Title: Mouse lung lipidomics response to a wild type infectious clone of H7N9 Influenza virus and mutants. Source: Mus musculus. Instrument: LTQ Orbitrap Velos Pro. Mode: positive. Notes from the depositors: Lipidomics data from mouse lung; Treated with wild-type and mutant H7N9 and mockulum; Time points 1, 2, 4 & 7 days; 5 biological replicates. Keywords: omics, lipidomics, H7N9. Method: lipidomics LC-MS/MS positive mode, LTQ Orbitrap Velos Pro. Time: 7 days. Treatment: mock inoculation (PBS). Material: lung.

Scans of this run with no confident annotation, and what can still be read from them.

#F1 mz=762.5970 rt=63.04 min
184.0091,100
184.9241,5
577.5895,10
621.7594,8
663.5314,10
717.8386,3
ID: Ion formula probably C42H85NO8P+. A better scan would help confirm this.

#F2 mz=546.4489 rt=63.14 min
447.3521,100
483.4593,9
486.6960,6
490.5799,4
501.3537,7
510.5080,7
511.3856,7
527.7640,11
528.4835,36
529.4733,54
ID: Ion formula probably C34H60NO4+.

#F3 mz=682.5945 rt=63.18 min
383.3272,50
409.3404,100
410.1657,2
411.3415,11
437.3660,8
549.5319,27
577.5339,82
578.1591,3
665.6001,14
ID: Ion formula C41H80NO6+; adduct and structure open. A better scan would help confirm this.

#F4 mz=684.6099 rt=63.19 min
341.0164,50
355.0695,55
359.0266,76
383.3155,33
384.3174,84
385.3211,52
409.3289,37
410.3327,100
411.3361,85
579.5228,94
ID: Ion formula probably C41H82NO6+.

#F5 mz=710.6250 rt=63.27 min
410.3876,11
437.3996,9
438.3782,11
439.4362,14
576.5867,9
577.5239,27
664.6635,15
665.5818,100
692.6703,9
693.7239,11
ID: Ion formula probably C43H84NO6+. A better scan would help confirm this. Some main peaks are unassigned, so the spectrum may be mixed.

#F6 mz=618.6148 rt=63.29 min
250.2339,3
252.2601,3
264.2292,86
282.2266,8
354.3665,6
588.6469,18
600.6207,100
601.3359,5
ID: Ion formula C41H80NO2+; adduct and structure open. A better scan would help confirm this. Some main peaks are unassigned, so the spectrum may be mixed.

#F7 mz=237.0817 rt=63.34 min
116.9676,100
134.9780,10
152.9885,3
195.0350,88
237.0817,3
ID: Probably not a sample metabolite as such: calcium adduct ion, CaC8H21O3S+.

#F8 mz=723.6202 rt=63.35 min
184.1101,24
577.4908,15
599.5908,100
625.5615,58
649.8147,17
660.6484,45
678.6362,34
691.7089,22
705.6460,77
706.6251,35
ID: Ion formula probably C43H83N2O6+. Another ion of the same compound would help confirm this.

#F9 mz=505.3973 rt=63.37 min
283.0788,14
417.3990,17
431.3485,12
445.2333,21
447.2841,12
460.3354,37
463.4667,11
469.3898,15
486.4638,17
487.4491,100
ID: Likely siloxane background ion. A better scan would help confirm this.

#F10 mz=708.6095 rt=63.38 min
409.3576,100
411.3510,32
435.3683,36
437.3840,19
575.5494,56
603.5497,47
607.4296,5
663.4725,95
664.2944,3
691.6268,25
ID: Ion formula C43H82NO6+; adduct and structure open. A better scan would help confirm this.

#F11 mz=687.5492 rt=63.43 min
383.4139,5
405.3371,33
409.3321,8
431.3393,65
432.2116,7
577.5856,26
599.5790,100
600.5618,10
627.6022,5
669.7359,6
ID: Ion formula C41H76NaO6+; adduct and structure open. A better scan would help confirm this.

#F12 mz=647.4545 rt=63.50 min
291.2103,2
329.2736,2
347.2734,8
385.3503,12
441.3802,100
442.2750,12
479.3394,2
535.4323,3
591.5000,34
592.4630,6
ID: Ion formula C42H64O3P+; adduct and structure open. A better scan would help confirm this. Some main peaks are unassigned, so the spectrum may be mixed.

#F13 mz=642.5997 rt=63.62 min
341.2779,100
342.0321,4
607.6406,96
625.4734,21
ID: Ion formula probably C39H80NO5+. Some main peaks are unassigned, so the spectrum may be mixed.

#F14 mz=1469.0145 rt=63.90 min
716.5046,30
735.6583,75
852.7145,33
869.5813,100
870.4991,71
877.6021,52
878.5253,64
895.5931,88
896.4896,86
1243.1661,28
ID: Ion formula probably C81H148NO17P2+. Some main peaks are unassigned, so the spectrum may be mixed.

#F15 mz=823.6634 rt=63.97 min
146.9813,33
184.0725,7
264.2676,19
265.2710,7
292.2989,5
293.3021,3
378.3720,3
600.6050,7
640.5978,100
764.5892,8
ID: C46H93N2NaO6P+; most likely C46H93N2O6P as [M+Na]+. No structure assigned.
Fragment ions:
764.5892 C43H84NNaO6P+ (C3H9N lost)
292.2989 C20H38N+
264.2676 C18H34N+
146.9813 C2H5NaO4P+
